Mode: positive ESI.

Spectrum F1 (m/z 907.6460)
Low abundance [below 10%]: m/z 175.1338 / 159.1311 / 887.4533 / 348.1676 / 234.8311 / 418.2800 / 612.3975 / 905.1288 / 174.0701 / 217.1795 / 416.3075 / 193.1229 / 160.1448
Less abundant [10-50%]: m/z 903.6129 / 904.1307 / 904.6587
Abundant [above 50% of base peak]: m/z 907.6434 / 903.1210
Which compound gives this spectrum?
By mass alone: 160.1448 C7H18N3O+. No confident formula. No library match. Observed at 6.9 min.

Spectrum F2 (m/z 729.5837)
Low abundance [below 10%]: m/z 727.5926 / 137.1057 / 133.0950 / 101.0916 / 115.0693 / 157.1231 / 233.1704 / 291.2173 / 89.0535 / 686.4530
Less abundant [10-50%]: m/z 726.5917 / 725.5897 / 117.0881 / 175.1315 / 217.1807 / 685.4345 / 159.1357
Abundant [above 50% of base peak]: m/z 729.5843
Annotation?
By mass alone: 157.1231 C9H17O2+, 133.0950 C5H13N2O2+. No confident formula. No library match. Observed at 6.8 min.

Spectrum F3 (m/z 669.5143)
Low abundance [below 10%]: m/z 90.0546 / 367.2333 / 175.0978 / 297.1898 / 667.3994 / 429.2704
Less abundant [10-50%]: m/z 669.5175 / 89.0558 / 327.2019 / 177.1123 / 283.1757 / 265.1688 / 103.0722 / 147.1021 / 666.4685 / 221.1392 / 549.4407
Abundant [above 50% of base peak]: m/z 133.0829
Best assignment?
Tentative composition C35H73O11+. Observed at 5.2 min.

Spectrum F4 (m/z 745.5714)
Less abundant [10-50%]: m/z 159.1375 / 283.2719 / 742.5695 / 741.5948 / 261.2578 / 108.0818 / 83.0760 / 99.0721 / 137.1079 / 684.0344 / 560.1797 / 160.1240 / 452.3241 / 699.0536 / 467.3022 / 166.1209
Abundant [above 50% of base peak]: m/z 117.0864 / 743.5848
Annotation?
By mass alone: 137.1079 C8H13N2+, 108.0818 C7H10N+. No confident formula. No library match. Observed at 7.3 min.

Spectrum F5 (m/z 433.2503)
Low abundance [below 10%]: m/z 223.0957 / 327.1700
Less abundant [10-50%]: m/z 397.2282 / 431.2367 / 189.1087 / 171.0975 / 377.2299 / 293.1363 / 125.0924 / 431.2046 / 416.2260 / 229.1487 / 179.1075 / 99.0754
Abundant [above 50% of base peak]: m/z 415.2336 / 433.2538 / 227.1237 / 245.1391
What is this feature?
Precursor loses 2 H2O to 397.2282. Ranked ion formulas (unconfirmed): C19H37N4O5S+ (score 0.09, explains 79%). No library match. Observed at 3.5 min.

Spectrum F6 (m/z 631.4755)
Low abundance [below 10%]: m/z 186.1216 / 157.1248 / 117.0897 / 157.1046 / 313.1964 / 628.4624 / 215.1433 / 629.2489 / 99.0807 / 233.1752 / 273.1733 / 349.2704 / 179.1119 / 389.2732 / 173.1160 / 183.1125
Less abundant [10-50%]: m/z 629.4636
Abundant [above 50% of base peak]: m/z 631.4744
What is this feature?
The ion is C33H68NaO9+. This ion alone may not settle the call. Observed at 5.6 min.

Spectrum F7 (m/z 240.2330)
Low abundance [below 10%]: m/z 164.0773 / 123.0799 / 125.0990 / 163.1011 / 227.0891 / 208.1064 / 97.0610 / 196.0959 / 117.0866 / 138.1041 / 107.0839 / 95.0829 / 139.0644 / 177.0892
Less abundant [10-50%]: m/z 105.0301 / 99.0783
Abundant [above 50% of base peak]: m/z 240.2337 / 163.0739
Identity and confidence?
Tentative composition C15H30NO+. May be an in-source fragment. Much of the strong signal is not assigned to this ion. Observed at 3.7 min.

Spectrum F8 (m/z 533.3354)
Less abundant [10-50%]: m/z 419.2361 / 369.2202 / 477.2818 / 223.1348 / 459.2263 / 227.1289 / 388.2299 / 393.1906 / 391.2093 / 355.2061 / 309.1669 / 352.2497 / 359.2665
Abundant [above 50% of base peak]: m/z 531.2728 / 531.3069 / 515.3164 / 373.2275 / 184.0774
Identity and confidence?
Tentative composition C27H49O10+. A better scan would help confirm this. Observed at 3.8 min.

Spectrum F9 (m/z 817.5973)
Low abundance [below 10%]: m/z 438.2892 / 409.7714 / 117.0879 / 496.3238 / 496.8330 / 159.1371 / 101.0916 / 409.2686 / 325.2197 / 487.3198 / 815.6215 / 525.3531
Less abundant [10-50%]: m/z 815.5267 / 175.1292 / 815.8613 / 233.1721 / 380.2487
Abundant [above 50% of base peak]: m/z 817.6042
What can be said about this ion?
No confident formula. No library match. Observed at 6.3 min.

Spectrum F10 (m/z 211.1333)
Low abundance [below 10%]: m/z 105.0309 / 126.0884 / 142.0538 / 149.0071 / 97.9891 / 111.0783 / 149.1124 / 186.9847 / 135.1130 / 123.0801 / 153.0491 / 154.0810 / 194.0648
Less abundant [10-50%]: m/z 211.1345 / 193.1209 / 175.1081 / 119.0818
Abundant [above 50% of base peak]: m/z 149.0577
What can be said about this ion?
Tentative composition C12H19O3+. Observed at 3.6 min.
Peak formulas, by exact mass: 193.1209 C12H17O2+ | 149.0577 C9H9O2+ | 123.0801 C8H11O+ | 111.0783 C7H11O+

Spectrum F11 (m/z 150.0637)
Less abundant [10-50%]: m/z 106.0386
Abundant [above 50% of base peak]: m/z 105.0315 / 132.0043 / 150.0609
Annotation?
Tentative composition C5H9N3NaO+. Observed at 0.8 min.

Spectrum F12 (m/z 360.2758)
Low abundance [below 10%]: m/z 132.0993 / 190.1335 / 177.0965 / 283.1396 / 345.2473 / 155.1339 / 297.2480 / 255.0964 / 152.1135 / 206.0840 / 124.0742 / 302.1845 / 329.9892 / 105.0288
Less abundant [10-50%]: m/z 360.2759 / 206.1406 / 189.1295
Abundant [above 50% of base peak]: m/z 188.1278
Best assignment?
Tentative composition C19H38NO5+. A better scan would help confirm this. Observed at 4.3 min.
Peak formulas, by exact mass: 360.2759 precursor | 188.1278 C9H18NO3+ | 124.0742 C7H10NO+

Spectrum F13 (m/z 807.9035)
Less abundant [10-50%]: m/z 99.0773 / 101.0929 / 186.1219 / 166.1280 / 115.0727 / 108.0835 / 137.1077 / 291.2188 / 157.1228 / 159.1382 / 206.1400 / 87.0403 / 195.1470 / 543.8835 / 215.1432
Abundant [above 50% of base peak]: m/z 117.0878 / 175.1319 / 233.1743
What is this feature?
By mass alone: 157.1228 C9H17O2+, 137.1077 C8H13N2+. No confident formula. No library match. Observed at 6.6 min.

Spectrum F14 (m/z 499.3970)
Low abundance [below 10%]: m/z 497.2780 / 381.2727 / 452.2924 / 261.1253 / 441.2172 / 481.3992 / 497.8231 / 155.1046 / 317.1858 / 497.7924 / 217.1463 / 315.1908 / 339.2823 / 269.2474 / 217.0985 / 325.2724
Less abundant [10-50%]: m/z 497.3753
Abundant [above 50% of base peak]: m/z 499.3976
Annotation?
Tentative composition C29H55O6+. A better scan would help confirm this. Observed at 5.6 min.

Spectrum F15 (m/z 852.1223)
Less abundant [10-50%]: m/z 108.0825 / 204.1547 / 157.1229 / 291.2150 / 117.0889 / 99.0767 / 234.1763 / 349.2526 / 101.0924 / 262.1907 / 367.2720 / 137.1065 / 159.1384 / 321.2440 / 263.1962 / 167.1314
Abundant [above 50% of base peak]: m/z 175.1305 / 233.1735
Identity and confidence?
By mass alone: 159.1384 C9H19O2+, 157.1229 C9H17O2+. No confident formula. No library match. Observed at 6.8 min.

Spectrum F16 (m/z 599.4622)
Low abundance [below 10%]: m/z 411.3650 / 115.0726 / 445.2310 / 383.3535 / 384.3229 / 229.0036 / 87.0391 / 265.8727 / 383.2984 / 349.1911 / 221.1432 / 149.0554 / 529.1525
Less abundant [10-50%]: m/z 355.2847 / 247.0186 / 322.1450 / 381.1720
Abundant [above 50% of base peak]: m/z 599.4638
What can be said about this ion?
No confident formula. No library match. Observed at 7.1 min.

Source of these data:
Organism or sample type: Homo sapiens
Instrument: maXis
Study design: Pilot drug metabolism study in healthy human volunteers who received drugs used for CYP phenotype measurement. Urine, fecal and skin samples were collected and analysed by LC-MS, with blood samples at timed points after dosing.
Clinical group: healthy
Material: skin
Study: DrugMetabolism
